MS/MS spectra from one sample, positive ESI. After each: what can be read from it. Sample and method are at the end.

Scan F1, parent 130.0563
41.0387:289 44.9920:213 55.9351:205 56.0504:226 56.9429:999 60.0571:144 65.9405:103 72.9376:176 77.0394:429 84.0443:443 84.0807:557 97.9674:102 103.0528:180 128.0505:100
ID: Low-mass fragments fit 84.0807 C5H10N+, 56.0504 C3H6N+. Possible markers: 84.0807 (lysine or pipecolate immonium).

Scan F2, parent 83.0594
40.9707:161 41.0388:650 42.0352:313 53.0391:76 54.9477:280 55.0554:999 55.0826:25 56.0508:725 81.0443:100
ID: Low-mass fragments fit 81.0443 C4H5N2+, 53.0391 C4H5+, 41.0388 C3H5+.

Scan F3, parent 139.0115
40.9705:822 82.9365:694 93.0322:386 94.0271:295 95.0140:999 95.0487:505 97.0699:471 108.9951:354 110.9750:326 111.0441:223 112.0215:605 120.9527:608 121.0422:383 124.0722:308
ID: No annotation.

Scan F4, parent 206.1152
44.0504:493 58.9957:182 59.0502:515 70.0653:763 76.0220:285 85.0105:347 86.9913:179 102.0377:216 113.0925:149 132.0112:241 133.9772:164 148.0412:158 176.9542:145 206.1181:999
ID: Low-mass fragments fit 70.0653 C4H8N+, 59.0502 C3H7O+, 44.0504 C2H6N+. Possible markers: 70.0653 (proline immonium).

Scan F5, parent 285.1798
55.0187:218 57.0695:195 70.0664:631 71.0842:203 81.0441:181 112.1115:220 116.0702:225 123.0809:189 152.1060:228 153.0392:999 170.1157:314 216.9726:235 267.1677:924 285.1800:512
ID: Neutral losses: H2O to 267.1677. Low-mass fragments fit 123.0809 C8H11O+, 116.0702 C5H10NO2+, 112.1115 C7H14N+, 81.0441 C4H5N2+, 71.0842 C5H11+, 57.0695 C4H9+, 55.0187 C3H3O+.

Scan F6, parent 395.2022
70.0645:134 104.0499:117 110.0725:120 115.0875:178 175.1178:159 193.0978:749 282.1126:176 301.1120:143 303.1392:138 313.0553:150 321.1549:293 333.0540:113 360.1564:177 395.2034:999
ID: Low-mass fragments fit 115.0875 C5H11N2O+, 104.0499 C7H6N+, 70.0645 C4H8N+. Possible markers: 70.0645 (proline immonium).

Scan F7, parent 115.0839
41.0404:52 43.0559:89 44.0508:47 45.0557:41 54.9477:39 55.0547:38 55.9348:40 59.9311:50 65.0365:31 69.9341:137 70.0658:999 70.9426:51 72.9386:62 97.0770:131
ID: No annotation.

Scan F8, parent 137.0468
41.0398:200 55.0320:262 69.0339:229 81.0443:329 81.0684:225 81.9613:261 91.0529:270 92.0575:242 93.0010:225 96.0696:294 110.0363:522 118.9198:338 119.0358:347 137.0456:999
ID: Ion formula probably C5H5N4O+. This spectrum alone may not be enough to confirm it. Much of the strong signal is not assigned to this ion.

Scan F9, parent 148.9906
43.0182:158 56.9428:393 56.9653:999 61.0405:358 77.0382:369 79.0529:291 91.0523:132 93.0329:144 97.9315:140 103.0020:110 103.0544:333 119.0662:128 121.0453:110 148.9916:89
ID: Low-mass fragments fit 103.0020 C3H3O4+, 43.0182 C2H3O+.

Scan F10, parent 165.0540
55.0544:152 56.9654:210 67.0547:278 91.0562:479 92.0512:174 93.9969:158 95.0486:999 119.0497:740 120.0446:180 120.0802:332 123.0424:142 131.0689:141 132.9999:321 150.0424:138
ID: Neutral losses: C2H2O to 123.0424. Low-mass fragments fit 67.0547 C5H7+, 55.0544 C4H7+.

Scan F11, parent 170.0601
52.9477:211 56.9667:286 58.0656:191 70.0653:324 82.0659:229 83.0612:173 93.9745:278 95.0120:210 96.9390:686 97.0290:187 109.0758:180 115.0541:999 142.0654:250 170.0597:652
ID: Likely formula C11H7NO ([M+H]+, ion C11H8NO+).

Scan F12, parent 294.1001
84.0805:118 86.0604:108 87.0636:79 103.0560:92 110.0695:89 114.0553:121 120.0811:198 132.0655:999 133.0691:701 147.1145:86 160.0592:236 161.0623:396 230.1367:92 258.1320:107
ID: Ranked ion formulas (unconfirmed): C11H20NO6S+ (74% of fragment height). Top candidate: [M+H]+ of C11H19NO6S. Assuming C11H20NO6S+: peaks explained: 230.1367 C11H20NO4+, 161.0623 C7H13O2S+, 160.0592 C6H10NO4+, 133.0691 C6H13OS+, 132.0655 C5H10NO3+, 120.0811 C8H10N+, 114.0553 C5H8NO2+, 86.0604 C4H8NO+, 84.0805 C5H10N+.

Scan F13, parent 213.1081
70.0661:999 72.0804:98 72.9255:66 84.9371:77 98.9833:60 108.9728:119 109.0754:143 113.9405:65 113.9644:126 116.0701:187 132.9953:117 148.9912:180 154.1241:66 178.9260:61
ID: Low-mass fragments fit 70.0661 C4H8N+. Possible markers: 70.0661 (proline immonium). Ranked ion formulas (unconfirmed): C6H17N2O6+ (40% of fragment height).

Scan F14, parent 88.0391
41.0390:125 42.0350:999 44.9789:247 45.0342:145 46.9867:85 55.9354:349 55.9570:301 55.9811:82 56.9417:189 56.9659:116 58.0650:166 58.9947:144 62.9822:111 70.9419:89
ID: The ion is C3H6NO2+. Much of the strong signal is not assigned to this ion.

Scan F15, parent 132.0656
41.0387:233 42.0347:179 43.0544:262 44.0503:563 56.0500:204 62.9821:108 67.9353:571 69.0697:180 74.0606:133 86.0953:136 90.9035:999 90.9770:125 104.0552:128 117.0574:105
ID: Ion formula probably C5H10NO3+. Much of the strong signal is not assigned to this ion.

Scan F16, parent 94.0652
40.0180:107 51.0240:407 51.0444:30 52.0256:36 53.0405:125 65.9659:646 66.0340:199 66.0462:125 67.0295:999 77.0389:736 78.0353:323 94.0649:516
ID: The ion is C6H8N+.

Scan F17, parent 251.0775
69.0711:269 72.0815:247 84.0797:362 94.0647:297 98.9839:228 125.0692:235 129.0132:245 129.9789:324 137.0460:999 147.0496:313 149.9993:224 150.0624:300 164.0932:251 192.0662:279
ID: Low-mass fragments fit 94.0647 C6H8N+, 84.0797 C5H10N+, 72.0815 C4H10N+. Possible markers: 84.0797 (lysine or pipecolate immonium).

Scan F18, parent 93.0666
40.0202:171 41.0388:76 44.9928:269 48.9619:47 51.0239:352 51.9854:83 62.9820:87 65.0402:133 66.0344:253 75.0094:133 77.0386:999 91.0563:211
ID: Low-mass fragments fit 41.0388 C3H5+.

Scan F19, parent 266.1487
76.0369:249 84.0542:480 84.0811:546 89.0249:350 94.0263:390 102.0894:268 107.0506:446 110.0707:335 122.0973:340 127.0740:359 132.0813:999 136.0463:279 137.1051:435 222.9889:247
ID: Neutral losses: C5H7NO3 to 137.1051. Low-mass fragments fit 132.0813 C9H10N+, 122.0973 C8H12N+, 84.0811 C5H10N+. Possible markers: 84.0811 (lysine or pipecolate immonium).

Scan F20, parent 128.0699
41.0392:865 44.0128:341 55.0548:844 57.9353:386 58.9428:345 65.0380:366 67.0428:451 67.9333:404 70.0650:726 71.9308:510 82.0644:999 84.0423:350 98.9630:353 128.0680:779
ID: Neutral losses: CH2O2 to 82.0644. Ranked ion formulas (unconfirmed): C6H10NO2+ (42% of fragment height). Assuming C6H10NO2+: assigned ions: 82.0644 C5H8N+, 70.0650 C4H8N+, 65.0380 C5H5+, 55.0548 C4H7+, 44.0128 CH2NO+, 41.0392 C3H5+.

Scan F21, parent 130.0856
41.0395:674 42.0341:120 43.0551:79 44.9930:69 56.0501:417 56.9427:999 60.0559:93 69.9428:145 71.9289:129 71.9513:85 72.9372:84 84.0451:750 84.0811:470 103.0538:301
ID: Ion formula probably C6H12NO2+. This spectrum alone may not be enough to confirm it.
Peak assignments: 41.0395 C3H5+ (C3H7NO2 lost); 42.0341 C2H4N+ (C4H8O2 lost); 43.0551 C3H7+ (C3H5NO2 lost); 56.0501 C3H6N+ (C3H6O2 lost); 84.0451 C4H6NO+ (C2H6O lost); 84.0811 C5H10N+ (CH2O2 lost)

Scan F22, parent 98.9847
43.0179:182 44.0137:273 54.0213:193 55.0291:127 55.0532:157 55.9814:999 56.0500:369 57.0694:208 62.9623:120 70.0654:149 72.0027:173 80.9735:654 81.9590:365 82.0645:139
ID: Neutral losses: NH3 to 81.9590, H2O to 80.9735, 2 H2O to 62.9623.

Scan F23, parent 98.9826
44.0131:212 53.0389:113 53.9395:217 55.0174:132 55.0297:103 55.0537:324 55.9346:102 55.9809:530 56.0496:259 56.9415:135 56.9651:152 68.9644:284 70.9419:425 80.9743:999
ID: Unassigned.

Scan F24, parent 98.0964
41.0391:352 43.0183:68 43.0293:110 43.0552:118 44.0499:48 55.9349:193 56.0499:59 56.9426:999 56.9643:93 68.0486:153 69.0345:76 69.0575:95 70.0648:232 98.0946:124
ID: Ion formula probably C6H12N+. Much of the strong signal is not assigned to this ion.

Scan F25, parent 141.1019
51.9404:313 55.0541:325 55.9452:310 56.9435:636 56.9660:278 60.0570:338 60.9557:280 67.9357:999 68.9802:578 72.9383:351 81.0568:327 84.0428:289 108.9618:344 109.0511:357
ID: Low-mass fragments fit 55.0541 C4H7+.

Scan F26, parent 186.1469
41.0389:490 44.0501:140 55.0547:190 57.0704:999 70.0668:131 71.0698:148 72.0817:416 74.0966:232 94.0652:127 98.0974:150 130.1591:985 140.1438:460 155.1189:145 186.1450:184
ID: Low-mass fragments fit 130.1591 C8H20N+, 74.0966 C4H12N+.

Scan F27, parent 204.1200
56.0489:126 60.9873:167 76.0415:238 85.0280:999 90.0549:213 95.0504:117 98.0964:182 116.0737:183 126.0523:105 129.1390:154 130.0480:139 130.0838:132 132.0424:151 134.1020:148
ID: No confident match or formula.

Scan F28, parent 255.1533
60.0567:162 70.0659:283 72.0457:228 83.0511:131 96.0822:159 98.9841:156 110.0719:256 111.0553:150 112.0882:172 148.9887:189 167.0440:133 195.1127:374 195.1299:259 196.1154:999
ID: Low-mass fragments fit 111.0553 C5H7N2O+, 70.0659 C4H8N+. Possible markers: 70.0659 (proline immonium).

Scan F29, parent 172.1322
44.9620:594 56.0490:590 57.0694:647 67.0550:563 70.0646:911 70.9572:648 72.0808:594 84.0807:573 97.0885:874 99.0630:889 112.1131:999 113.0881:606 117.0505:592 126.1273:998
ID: Ion formula probably C9H18NO2+.
Peak assignments: 56.0490 C3H6N+ (C6H12O2 lost); 57.0694 C4H9+ (C5H9NO2 lost); 67.0550 C5H7+ (C4H11NO2 lost); 70.0646 C4H8N+ (C5H10O2 lost); 72.0808 C4H10N+ (C5H8O2 lost); 84.0807 C5H10N+ (C4H8O2 lost); 112.1131 C7H14N+ (C2H4O2 lost); 126.1273 C8H16N+ (CH2O2 lost)

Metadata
Sample origin: Homo sapiens
Instrument: 6545 Q-TOF LC/MS
Data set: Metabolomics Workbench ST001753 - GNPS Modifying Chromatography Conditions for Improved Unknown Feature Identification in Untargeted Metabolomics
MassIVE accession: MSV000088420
